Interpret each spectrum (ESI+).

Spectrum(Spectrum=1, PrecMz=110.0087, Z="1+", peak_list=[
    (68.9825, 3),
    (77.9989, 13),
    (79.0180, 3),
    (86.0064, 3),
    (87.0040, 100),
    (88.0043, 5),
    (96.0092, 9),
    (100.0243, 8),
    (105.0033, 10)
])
Likely magnesium adduct ion: MgC3H4NO2+. Eluted at 42 s.

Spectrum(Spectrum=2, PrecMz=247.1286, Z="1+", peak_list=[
    (56.0499, 14, "C3H6N+"),
    (69.0701, 6, "C5H9+"),
    (70.0653, 18, "C4H8N+"),
    (72.0810, 12, "C4H10N+"),
    (84.0808, 16, "C5H10N+"),
    (86.0965, 100, "C5H12N+"),
    (87.0552, 7, "C3H7N2O+"),
    (87.0998, 11),
    (88.0393, 39, "C3H6NO2+"),
    (101.9814, 6, "C2NO4+"),
    (104.0529, 32),
    (109.0649, 8, "C7H9O+"),
    (115.0503, 8, "C4H7N2O2+"),
    (116.0706, 63, "C5H10NO2+"),
    (124.0870, 22),
    (127.0755, 9, "C7H11O2+"),
    (132.1021, 56, "C6H14NO2+"),
    (133.1056, 6),
    (134.0813, 9, "C5H12NO3+"),
    (141.1026, 17, "C7H13N2O+"),
    (146.0450, 13, "C5H8NO4+"),
    (152.0705, 9, "C8H10NO2+"),
    (161.0711, 6, "C9H9N2O+"),
    (166.0863, 23, "C9H12NO2+"),
    (167.1066, 16),
    (183.1131, 10, "C9H15N2O2+"),
    (184.0971, 16, "C9H14NO3+"),
    (185.1171, 12),
    (185.2176, 6),
    (187.1080, 7, "C8H15N2O3+"),
    (196.9330, 6),
    (201.1238, 28, "C9H17N2O3+"),
    (212.0915, 14, "C10H14NO4+"),
    (224.9271, 37),
    (229.1189, 8, "C10H17N2O4+"),
    (232.0286, 7)
])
[M+H]+ of C10H18N2O5; a weak lead is Asp-Ile, CCC(C)C(NC(=O)C(N)CC(=O)O)C(=O)O or something close to it. Likely class: Carboxylic acids and derivatives. Eluted at 43 s.
Chance of each structure for C10H18N2O5 [M+H]+: Asp-Ile, CCC(C)C(NC(=O)C(N)CC(=O)O)C(=O)O (0.59); aspartylleucine, CC(C)CC(NC(=O)C(N)CC(=O)O)C(=O)O (0.11); none of these (0.30)

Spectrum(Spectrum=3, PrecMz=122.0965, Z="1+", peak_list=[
    (56.9652, 5),
    (61.0400, 4),
    (67.0545, 4, "C5H7+"),
    (70.0128, 10),
    (79.0180, 27),
    (79.0543, 11, "C6H7+"),
    (80.0496, 4, "C5H6N+"),
    (82.0653, 3),
    (88.0231, 11),
    (93.0698, 6, "C7H9+"),
    (94.0651, 7, "C6H8N+"),
    (95.0492, 10),
    (95.0854, 6, "C7H11+"),
    (96.0443, 5),
    (96.0807, 14, "C6H10N+"),
    (100.0243, 7),
    (105.0336, 5),
    (105.0699, 100, "C8H9+"),
    (106.0732, 8),
    (107.0728, 8),
    (122.0965, 100, "C8H12N+ (precursor)")
])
Likely formula C8H11N ([M+H]+, ion C8H12N+). Eluted at 44 s.
Chance of each structure for C8H11N [M+H]+: Phenethylamine, NCCc1ccccc1 (0.15); 2,6-Xylidine, Cc1cccc(C)c1N (0.06); none of these (0.79)

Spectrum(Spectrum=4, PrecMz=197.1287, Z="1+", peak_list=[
    (74.0966, 3),
    (85.0285, 5, "C4H5O2+"),
    (95.0603, 25, "C5H7N2+"),
    (110.0601, 15, "C6H8NO+"),
    (112.0869, 14),
    (125.0027, 4),
    (127.0390, 3),
    (152.0706, 100, "C8H10NO2+"),
    (153.0739, 11),
    (158.0026, 3),
    (174.9852, 4),
    (197.1283, 10, "C10H17N2O2+ (precursor)")
])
Best ion formula, uncertain: C10H17N2O2+. A better scan would help confirm this. Eluted at 44 s.

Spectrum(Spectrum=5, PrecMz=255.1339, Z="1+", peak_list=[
    (82.0652, 5, "C5H8N+"),
    (84.0808, 16, "C5H10N+"),
    (94.0651, 8, "C6H8N+"),
    (96.0807, 3),
    (140.0343, 6, "C6H6NO3+"),
    (148.1121, 85, "C10H14N+"),
    (149.1153, 9),
    (158.0963, 18, "C11H12N+"),
    (163.1227, 3),
    (175.1230, 100, "C11H15N2+"),
    (176.1070, 7, "C11H14NO+"),
    (176.1263, 16),
    (191.1179, 3),
    (219.1127, 6, "C12H15N2O2+"),
    (232.0558, 3),
    (237.1229, 8, "C12H17N2O3+")
])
Tentatively pyrraline, NC(CCCCn1c(C=O)ccc1CO)C(=O)O (C12H18N2O4, [M+H]+). Likely class: Carboxylic acids and derivatives. Eluted at 45 s.
Chance of each structure for C12H18N2O4 [M+H]+: pyrraline, NC(CCCCn1c(C=O)ccc1CO)C(=O)O (0.69); NC(CCCCc1cc(CO)[nH]c1C=O)C(=O)O (0.04); none of these (0.27)

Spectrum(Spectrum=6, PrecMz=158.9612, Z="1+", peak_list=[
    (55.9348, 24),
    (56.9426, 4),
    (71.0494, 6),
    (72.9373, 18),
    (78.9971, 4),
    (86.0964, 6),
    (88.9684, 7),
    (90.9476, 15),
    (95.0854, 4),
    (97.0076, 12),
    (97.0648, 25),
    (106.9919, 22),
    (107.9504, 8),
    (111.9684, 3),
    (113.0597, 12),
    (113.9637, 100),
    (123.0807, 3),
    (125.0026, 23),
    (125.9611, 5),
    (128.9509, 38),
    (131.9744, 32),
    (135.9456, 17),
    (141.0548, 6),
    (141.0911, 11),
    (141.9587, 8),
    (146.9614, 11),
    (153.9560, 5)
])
Likely inorganic or metal-containing ion. Eluted at 45 s.

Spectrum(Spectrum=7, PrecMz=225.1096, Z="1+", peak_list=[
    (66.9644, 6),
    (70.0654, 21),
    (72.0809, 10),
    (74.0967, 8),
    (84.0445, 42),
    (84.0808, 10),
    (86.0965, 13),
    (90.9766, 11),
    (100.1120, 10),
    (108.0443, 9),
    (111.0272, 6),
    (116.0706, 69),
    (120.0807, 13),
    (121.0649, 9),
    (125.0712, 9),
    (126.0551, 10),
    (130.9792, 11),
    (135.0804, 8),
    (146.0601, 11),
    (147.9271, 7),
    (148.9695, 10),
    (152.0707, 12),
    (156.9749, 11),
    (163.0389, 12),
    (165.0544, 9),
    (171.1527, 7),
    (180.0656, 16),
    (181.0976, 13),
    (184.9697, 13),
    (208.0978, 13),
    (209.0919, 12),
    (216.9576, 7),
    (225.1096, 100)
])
By mass alone: 152.0707 C8H10NO2+, 120.0807 C8H10N+, 116.0706 C5H10NO2+, 86.0965 C5H12N+, 84.0808 C5H10N+, 74.0967 C4H12N+, 72.0809 C4H10N+, 70.0654 C4H8N+. Eluted at 46 s.

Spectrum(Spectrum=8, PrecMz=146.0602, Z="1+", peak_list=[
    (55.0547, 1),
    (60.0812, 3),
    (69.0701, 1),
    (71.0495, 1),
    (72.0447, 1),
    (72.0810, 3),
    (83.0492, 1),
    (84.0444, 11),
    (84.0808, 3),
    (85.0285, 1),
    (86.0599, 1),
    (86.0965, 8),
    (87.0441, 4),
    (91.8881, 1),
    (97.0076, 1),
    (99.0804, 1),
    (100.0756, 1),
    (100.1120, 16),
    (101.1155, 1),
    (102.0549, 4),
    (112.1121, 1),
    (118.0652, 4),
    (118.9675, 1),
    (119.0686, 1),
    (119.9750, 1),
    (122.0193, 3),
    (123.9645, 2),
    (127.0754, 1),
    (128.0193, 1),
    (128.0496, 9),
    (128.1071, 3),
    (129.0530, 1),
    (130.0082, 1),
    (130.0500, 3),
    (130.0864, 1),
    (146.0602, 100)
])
The ion is C9H8NO+. Eluted at 47 s.

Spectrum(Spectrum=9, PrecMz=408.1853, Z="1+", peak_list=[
    (70.0654, 6),
    (167.0703, 100, "C9H11O3+"),
    (168.0736, 13),
    (193.0866, 4, "C11H13O3+"),
    (211.0967, 11, "C11H15O4+"),
    (213.1234, 13),
    (229.1068, 7, "C11H17O5+")
])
[M+NH4]+ of C17H26O10; a weak lead is COc1cc(CC(O)CO)cc(OC)c1OC1OC(CO)C(O)C(O)C1O or something close to it. Eluted at 47 s.
Chance of each structure for C17H26O10 [M+NH4]+: COc1cc(CC(O)CO)cc(OC)c1OC1OC(CO)C(O)C(O)C1O (0.51); Todatriol glucoside, COc1cc(CC(O)COC2OC(CO)C(O)C(O)C2O)cc(O)c1OC (0.10); COc1cc(CC(O)COC2OC(CO)C(O)C(O)C2O)cc(OC)c1O (0.06); none of these (0.33)

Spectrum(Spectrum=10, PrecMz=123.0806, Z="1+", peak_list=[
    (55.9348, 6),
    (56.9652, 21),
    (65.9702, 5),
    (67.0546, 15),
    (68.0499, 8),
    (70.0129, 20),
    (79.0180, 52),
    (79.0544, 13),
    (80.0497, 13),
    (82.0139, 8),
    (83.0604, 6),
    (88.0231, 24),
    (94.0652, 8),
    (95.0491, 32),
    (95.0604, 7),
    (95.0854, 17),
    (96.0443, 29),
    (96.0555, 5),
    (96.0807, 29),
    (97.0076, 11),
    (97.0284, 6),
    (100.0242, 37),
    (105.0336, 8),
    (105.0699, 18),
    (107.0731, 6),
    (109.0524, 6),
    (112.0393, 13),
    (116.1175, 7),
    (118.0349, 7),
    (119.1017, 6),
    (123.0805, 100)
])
Likely formula C8H10O ([M+H]+, ion C8H11O+). Eluted at 47 s.

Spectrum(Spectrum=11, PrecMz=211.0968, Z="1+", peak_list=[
    (70.0654, 9),
    (72.0809, 12),
    (84.0809, 8),
    (86.0965, 6),
    (87.0440, 6, "C4H7O2+"),
    (88.0756, 11),
    (91.0543, 8, "C7H7+"),
    (97.0286, 5, "C5H5O2+"),
    (105.0334, 17, "C7H5O+"),
    (109.0648, 5, "C7H9O+"),
    (110.0602, 7),
    (113.9639, 5),
    (116.0705, 6),
    (121.0648, 9, "C8H9O+"),
    (124.0758, 5),
    (126.0221, 7),
    (130.1232, 5),
    (135.0802, 5, "C9H11O+"),
    (137.0598, 5, "C8H9O2+"),
    (141.0658, 5),
    (147.0920, 6),
    (149.0597, 64, "C9H9O2+"),
    (150.0633, 12),
    (152.0706, 36),
    (166.0864, 9),
    (167.0703, 100, "C9H11O3+"),
    (168.0736, 10),
    (170.9143, 10),
    (181.0861, 37, "C10H13O3+"),
    (183.1130, 8),
    (187.9170, 11),
    (188.9248, 9),
    (193.9302, 25),
    (194.0818, 9),
    (195.1139, 6),
    (211.0950, 10, "C11H15O4+ (precursor)")
])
Best ion formula, uncertain: C11H15O4+. Possibly formed in the source. Eluted at 50 s.

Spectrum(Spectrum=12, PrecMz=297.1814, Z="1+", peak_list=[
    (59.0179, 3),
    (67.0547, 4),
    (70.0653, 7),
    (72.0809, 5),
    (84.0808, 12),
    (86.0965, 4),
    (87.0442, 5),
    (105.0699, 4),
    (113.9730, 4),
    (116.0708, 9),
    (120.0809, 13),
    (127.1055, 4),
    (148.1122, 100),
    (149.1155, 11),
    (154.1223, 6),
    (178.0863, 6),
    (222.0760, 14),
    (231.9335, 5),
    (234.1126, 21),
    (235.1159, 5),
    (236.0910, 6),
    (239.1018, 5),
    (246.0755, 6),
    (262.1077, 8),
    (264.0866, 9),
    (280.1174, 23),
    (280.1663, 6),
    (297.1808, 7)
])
By mass alone: 148.1122 C10H14N+, 120.0809 C8H10N+, 116.0708 C5H10NO2+, 84.0808 C5H10N+, 72.0809 C4H10N+, 70.0653 C4H8N+. Eluted at 50 s.

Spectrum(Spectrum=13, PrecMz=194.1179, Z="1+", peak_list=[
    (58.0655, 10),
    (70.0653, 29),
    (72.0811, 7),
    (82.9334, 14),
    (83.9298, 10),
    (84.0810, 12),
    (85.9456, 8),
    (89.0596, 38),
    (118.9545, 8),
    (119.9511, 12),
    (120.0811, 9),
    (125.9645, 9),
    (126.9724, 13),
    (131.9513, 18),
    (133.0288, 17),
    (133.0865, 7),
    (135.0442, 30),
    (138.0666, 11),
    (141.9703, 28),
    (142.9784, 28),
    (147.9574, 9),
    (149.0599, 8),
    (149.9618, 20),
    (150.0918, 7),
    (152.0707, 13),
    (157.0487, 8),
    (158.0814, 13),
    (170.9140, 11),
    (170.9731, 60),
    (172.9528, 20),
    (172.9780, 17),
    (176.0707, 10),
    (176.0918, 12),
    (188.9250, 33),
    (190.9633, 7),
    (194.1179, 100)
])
Best ion formula, uncertain: C11H16NO2+. A better scan would help confirm this. Some main peaks are unassigned, so the spectrum may be mixed. Eluted at 51 s.

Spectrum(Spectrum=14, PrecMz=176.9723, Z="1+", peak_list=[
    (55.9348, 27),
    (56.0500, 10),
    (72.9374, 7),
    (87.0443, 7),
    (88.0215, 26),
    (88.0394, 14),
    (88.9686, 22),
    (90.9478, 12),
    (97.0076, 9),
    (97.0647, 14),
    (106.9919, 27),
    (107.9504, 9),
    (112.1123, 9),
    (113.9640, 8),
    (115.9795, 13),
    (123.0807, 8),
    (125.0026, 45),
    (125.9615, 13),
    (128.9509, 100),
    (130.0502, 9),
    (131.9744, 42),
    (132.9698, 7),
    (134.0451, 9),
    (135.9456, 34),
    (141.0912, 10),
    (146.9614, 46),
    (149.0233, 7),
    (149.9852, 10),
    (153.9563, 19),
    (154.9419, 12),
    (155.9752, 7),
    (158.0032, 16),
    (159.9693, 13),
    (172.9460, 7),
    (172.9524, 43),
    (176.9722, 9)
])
Likely inorganic or metal-containing ion. Eluted at 51 s.

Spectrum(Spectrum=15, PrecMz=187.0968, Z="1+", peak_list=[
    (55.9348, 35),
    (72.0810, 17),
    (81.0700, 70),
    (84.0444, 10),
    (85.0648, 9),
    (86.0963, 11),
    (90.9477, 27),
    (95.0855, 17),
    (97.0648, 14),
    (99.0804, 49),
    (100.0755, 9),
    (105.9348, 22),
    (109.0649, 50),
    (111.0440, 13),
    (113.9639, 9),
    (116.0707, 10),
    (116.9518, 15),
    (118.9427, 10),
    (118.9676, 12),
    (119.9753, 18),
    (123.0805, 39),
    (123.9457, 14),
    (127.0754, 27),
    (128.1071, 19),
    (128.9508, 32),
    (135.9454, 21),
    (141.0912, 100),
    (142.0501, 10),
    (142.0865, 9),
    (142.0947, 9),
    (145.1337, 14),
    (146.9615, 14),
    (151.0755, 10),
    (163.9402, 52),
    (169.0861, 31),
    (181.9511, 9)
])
Mass differences fit H2O to 169.0861, CH2O2 to 141.0912, C2H4O2 to 127.0754, CH2O2 + H2O to 123.0805. By mass alone: 142.0865 C7H12NO2+, 142.0501 C6H8NO3+, 141.0912 C8H13O2+, 127.0754 C7H11O2+, 123.0805 C8H11O+, 116.0707 C5H10NO2+, 111.0440 C6H7O2+, 109.0649 C7H9O+, 99.0804 C6H11O+, 97.0648 C6H9O+, 95.0855 C7H11+, 85.0648 C5H9O+, 81.0700 C6H9+. Eluted at 52 s.

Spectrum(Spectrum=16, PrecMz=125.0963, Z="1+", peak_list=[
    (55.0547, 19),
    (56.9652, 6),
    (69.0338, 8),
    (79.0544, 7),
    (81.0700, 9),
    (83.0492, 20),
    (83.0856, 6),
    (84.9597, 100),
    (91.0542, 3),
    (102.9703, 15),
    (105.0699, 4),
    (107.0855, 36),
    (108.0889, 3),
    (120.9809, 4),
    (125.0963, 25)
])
Best ion formula, uncertain: C8H13O+. Possibly formed in the source. Some main peaks are unassigned, so the spectrum may be mixed. Eluted at 55 s.

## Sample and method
Organism: Homo sapiens
Instrument: Q Exactive
Preparation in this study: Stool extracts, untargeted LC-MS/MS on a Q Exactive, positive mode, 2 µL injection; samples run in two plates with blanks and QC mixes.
Material: stool
Clinical group: schizophrenia
Method: positive mode, Q Exactive
Study: Schizophrenia and aging study
Keywords: Metabolomics, Stool, LC/MS
MassIVE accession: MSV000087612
